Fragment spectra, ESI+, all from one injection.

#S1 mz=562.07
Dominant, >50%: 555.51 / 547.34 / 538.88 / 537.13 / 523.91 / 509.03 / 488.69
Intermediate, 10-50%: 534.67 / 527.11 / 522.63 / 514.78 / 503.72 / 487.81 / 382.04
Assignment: Reads as inorganic or metal-containing ion. RT = 106.4 min CE 35.

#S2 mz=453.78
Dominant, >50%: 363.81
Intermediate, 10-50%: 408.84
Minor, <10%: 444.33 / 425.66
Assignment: Reads as inorganic or metal-containing ion. This scan alone may not settle the call. RT = 106.5 min CE 35.

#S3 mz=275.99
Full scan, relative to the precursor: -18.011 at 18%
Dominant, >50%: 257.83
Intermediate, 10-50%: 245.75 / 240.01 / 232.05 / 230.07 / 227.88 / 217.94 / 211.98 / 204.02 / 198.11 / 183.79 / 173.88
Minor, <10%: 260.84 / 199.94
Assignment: Reads as inorganic or metal-containing ion. RT = 106.6 min CE 35.

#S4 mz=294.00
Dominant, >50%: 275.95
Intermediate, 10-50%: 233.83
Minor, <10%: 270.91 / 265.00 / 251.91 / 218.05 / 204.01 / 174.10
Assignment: Reads as inorganic or metal-containing ion. RT = 106.7 min CE 35.

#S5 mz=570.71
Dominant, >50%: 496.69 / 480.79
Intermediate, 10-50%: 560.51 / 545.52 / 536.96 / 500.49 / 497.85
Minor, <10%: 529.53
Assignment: Reads as inorganic or metal-containing ion. RT = 106.7 min CE 35.

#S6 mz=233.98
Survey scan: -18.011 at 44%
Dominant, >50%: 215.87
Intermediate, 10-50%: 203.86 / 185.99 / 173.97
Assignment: Reads as inorganic or metal-containing ion. RT = 106.9 min CE 35.

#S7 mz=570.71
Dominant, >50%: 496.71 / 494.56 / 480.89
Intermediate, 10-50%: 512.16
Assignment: Reads as inorganic or metal-containing ion. RT = 106.9 min CE 35.

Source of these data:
Listed for the study as a whole: food metagenome, blank sample
Acquired on: LTQ-FT (Thermo Fisher Scientific)
This injection: food: Bread; organism: food metagenome
Study: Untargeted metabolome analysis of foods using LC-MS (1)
